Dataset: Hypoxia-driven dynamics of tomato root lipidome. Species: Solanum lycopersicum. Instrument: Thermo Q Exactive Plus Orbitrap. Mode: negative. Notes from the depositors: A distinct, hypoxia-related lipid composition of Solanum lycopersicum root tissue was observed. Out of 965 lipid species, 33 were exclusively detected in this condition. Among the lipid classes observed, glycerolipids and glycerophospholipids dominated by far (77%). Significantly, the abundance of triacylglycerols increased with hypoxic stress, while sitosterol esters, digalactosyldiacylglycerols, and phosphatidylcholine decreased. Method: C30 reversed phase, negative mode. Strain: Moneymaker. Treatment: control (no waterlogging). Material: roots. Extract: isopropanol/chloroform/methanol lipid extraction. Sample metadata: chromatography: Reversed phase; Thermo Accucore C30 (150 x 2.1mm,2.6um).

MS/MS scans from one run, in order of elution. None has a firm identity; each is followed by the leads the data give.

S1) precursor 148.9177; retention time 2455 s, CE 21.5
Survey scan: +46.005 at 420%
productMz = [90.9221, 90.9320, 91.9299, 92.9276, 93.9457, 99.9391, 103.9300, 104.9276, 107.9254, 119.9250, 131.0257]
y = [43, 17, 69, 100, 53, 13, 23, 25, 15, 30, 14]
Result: Likely inorganic or metal-containing ion. (p = 0.80)

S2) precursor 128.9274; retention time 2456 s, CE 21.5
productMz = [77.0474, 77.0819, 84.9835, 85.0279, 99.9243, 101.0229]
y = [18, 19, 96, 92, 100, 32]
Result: Likely inorganic or metal-containing ion. A better scan would help confirm this. (p = 0.78) The spectrum may be mixed.

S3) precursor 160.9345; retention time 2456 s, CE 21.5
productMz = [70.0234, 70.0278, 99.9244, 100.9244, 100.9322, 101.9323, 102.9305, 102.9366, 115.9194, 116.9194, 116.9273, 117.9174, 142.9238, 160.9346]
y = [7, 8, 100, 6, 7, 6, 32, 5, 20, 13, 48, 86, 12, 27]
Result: Likely inorganic or metal-containing ion. (p = 0.80) The spectrum may be mixed.

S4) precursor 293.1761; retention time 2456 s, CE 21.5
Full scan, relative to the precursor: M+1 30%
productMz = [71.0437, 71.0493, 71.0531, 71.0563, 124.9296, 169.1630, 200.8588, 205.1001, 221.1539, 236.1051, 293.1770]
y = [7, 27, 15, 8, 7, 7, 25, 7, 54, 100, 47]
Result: Ion C17H25O4-, likely [M-H]- of C17H26O4; structure open. A better scan would help confirm this. (p = 0.92).
Assigned peaks: 71.0493 C4H7O- | 221.1539 C14H21O2- | 236.1051 C13H16O4-• | 293.1770 C17H25O4- precursor
Candidates for C17H26O4 [M-H]-, with the chance of each: CC(C)(C)C1=CC(O)(CCC(=O)O)C=C(C(C)(C)C)C1=O 0.33 | CCOC(=O)C1=CC(O)(C(C)(C)C)C(=O)C(C(C)(C)C)=C1 0.04 | (3,5-ditert-butyl-4-hydroxyphenyl) 3-hydroxypropanoate, CC(C)(C)c1cc(OC(=O)CCO)cc(C(C)(C)C)c1O 0.04 | something else 0.59

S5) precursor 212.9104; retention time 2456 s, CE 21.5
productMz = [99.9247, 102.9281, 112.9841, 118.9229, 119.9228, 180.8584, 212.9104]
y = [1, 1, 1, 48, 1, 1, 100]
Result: Likely inorganic or metal-containing ion. (p = 0.80)

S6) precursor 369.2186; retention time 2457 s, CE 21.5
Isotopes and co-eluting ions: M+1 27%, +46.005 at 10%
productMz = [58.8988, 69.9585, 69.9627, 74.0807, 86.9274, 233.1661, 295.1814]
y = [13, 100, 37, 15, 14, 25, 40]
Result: Tentative composition C22H29N2O3-. A better scan would help confirm this. Much of the strong signal is not assigned to this ion.

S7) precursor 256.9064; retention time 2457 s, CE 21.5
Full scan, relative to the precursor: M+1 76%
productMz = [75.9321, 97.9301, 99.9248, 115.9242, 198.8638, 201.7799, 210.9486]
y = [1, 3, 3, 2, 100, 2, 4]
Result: Likely inorganic or metal-containing ion. A better scan would help confirm this. (p = 0.78)

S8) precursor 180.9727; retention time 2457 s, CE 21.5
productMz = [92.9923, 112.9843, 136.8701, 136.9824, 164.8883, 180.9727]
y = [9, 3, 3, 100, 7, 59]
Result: Likely inorganic or metal-containing ion. (p = 0.80)
